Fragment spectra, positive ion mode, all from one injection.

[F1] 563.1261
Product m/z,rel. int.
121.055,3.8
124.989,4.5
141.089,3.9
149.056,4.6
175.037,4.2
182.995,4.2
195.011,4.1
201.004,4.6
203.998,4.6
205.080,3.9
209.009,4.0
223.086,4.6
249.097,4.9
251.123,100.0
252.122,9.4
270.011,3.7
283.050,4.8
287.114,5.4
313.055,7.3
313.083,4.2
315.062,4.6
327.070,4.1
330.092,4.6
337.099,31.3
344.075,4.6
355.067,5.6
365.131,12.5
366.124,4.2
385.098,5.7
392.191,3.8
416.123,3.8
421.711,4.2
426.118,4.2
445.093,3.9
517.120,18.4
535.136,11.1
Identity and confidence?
Mass differences fit CH2O2 to 517.120. Formula candidates: C26H24N2NaO11+ 0.34. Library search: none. It comes off at 3.1 min.

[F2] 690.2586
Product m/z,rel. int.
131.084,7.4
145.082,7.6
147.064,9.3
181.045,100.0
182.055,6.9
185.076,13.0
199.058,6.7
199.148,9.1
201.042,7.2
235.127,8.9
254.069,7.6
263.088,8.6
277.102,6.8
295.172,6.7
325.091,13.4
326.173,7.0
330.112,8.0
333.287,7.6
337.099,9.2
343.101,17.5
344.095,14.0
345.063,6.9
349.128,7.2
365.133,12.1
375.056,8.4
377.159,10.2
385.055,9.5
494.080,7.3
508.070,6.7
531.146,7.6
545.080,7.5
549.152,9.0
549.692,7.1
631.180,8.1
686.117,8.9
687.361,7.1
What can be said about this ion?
Best ion formula, uncertain: C30H44NO17+. A better scan would help confirm this. Some main peaks are unassigned, so the spectrum may be mixed. It comes off at 3.8 min.

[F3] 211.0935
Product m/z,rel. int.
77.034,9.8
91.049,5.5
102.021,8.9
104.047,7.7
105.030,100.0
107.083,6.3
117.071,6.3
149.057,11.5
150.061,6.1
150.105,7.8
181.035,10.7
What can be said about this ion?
Best ion formula, uncertain: C9H16NaO4+. The call may need more than this one scan. It comes off at 5.4 min.

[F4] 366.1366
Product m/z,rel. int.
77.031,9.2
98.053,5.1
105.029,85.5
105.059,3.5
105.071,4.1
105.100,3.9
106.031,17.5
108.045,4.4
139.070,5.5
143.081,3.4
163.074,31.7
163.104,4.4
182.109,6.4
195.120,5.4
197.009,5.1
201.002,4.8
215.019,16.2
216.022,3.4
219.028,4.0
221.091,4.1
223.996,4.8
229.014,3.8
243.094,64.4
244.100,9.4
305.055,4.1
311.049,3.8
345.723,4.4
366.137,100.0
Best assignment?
Best ion formula, uncertain: C14H24NO10+. Possibly formed in the source. It comes off at 7.1 min.

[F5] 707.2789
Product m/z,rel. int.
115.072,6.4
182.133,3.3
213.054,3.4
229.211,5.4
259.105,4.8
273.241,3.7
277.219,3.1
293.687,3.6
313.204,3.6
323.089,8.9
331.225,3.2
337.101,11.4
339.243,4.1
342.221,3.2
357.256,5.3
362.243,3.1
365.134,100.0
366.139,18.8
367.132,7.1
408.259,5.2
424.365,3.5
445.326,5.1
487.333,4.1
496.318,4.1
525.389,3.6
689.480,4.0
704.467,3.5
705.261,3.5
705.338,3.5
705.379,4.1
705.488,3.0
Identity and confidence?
Formula candidates: C37H43N2O12+ 0.09. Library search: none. It comes off at 8.8 min.

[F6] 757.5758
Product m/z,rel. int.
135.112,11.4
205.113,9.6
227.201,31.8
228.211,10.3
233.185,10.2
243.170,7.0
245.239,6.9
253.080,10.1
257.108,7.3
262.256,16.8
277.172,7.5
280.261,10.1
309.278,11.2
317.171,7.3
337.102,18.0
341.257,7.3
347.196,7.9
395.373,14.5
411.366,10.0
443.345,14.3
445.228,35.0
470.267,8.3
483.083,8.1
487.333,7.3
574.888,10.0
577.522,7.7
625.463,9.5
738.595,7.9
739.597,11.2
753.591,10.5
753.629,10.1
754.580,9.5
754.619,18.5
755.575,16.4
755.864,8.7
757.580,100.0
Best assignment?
Small ions: 135.112 C5H15N2O2+. Formula: undetermined. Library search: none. It comes off at 11.3 min.

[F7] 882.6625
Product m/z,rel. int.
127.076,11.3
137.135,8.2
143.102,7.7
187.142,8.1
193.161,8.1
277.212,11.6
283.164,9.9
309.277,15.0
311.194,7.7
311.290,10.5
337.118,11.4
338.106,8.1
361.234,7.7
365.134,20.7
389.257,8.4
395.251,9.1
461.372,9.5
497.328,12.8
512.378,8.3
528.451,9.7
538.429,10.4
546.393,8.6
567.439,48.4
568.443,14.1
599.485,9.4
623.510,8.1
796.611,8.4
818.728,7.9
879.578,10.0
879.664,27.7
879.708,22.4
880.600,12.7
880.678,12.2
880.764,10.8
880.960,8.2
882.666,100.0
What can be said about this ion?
Small ions: 127.076 C7H11O2+. Formula: undetermined. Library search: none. It comes off at 11.7 min.

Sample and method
Source: Homo sapiens
Mass spectrometer: maXis
Study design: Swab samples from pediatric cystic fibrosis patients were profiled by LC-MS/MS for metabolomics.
Method: maXis LC-MS/MS
Clinical group: pediatric cystic fibrosis
Study: Pediatric CF samples
